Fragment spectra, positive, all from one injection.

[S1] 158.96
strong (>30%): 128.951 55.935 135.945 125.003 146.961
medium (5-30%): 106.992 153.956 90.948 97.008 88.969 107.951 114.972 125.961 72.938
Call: Likely inorganic or metal-containing ion. RT 87 s.

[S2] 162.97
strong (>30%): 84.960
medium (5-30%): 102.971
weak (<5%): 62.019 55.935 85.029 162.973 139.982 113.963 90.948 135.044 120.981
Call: Likely inorganic or metal-containing ion. RT 90 s.

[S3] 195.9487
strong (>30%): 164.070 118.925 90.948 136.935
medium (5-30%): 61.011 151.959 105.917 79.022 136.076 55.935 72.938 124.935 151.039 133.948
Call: Likely inorganic or metal-containing ion. RT 91 s.

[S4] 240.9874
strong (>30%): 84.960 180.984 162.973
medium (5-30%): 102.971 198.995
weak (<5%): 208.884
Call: Likely inorganic or metal-containing ion. RT 94 s.

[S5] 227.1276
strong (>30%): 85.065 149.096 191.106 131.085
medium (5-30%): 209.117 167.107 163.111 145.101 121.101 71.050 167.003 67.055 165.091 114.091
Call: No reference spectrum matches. Formula: undetermined. Fragments with one fitting formula: 149.096 C10H13O+, 85.065 C5H9O+, 67.055 C5H7+. RT 93 s.

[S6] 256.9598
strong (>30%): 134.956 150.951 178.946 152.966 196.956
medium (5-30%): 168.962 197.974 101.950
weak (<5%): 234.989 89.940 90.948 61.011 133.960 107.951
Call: Likely inorganic or metal-containing ion. RT 93 s.

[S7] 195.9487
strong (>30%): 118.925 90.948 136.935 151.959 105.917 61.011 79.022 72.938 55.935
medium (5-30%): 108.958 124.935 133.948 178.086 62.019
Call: Likely inorganic or metal-containing ion. RT 88 s.

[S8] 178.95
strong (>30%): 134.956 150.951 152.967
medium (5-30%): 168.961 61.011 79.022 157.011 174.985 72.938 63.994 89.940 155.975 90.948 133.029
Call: Likely inorganic or metal-containing ion. RT 89 s.

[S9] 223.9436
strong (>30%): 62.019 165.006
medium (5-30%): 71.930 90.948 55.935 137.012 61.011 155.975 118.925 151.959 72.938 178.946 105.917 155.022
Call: Likely inorganic or metal-containing ion. RT 87 s.

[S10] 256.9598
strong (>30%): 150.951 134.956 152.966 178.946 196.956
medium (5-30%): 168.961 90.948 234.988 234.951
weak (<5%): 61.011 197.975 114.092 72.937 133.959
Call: Likely inorganic or metal-containing ion. RT 89 s.

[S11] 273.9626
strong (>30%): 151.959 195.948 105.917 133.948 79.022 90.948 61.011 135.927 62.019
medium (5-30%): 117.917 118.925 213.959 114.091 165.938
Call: Likely inorganic or metal-containing ion. RT 85 s.

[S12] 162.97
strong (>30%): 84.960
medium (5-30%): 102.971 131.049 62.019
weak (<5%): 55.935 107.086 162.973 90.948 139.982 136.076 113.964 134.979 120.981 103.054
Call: Likely inorganic or metal-containing ion. RT 94 s.

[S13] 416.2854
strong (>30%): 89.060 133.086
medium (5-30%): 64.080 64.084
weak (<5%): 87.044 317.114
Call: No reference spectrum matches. Formula: undetermined. Fragments with one fitting formula: 133.086 C6H13O3+, 89.060 C4H9O2+. Possible markers: 133.086 (polyethylene glycol unit), 89.060 (polyethylene glycol unit). RT 92 s.

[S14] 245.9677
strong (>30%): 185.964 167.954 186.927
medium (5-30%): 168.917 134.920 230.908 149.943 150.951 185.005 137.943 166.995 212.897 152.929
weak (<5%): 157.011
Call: Likely inorganic or metal-containing ion. RT 85 s.

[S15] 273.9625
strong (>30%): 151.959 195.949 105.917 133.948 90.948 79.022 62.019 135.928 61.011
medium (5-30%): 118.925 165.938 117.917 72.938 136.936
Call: Likely inorganic or metal-containing ion. RT 89 s.

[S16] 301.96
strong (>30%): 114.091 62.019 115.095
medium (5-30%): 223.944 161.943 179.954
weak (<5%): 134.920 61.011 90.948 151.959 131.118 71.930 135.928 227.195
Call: Likely inorganic or metal-containing ion. A better scan would help confirm this. RT 90 s.

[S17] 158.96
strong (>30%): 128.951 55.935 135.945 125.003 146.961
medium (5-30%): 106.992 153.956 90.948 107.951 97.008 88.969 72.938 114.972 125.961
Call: Likely inorganic or metal-containing ion. RT 94 s.

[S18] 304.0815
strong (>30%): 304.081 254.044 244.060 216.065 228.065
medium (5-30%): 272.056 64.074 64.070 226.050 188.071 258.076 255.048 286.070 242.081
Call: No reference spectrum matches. Formula: undetermined. RT 93 s.

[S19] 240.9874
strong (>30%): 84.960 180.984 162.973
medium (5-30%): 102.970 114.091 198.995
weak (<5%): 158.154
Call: Likely inorganic or metal-containing ion. RT 89 s.

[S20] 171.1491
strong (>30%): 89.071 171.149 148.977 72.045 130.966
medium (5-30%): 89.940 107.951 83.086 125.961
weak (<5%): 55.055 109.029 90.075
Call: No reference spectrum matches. Formula: undetermined. Fragments with one fitting formula: 89.071 C3H9N2O+, 83.086 C6H11+, 72.045 C3H6NO+. RT 92 s.

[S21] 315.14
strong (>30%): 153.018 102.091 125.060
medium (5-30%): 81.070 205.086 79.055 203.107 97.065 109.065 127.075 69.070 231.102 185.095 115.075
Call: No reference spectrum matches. Formula: undetermined. Fragments with one fitting formula: 127.075 C7H11O2+, 125.060 C7H9O2+, 115.075 C6H11O2+, 109.065 C7H9O+, 102.091 C5H12NO+, 97.065 C6H9O+, 81.070 C6H9+, 79.055 C6H7+, 69.070 C5H9+. RT 90 s.

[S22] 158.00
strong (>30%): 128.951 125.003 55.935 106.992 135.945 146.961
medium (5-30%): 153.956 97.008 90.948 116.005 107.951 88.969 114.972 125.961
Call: Likely inorganic or metal-containing ion. RT 91 s.

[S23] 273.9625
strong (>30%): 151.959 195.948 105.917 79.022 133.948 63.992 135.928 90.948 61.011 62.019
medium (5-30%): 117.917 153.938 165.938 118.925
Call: Likely inorganic or metal-containing ion. RT 92 s.

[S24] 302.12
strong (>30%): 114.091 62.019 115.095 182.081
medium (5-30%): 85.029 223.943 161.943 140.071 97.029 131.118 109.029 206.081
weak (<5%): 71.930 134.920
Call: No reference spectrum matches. Formula: undetermined. Fragments with one fitting formula: 140.071 C7H10NO2+, 114.091 C6H12NO+, 109.029 C6H5O2+, 97.029 C5H5O2+, 85.029 C4H5O2+. RT 91 s.

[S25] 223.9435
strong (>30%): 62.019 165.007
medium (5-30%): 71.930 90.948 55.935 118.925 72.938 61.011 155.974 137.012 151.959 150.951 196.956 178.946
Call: Likely inorganic or metal-containing ion. RT 91 s.

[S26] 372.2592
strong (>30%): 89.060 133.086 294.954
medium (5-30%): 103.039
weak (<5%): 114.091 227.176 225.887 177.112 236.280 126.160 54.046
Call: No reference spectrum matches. Formula: undetermined. Fragments with one fitting formula: 133.086 C6H13O3+, 103.039 C4H7O3+, 89.060 C4H9O2+. Possible markers: 133.086 (polyethylene glycol unit), 89.060 (polyethylene glycol unit). RT 85 s.

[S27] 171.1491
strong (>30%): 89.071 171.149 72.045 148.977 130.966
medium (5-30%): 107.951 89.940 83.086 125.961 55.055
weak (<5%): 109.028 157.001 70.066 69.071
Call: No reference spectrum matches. Formula: undetermined. Fragments with one fitting formula: 89.071 C3H9N2O+, 83.086 C6H11+, 72.045 C3H6NO+. RT 87 s.

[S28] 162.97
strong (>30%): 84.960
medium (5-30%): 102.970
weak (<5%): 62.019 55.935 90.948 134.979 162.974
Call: Likely inorganic or metal-containing ion. RT 86 s.

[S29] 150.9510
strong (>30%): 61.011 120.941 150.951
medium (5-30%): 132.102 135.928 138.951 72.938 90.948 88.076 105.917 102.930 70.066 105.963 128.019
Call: Likely inorganic or metal-containing ion. A better scan would help confirm this. RT 86 s.

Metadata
Source: Euphorbiaceae
MS platform: Q-Exactive Plus
Preparation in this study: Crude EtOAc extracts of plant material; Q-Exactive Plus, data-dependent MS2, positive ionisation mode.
Sample: extract: ethyl acetate; material: plant crude extract; method: Q-Exactive Plus, ddMS2, positive mode; setting: New Caledonia
Title: New Caledonian Euphorbiaceae part1
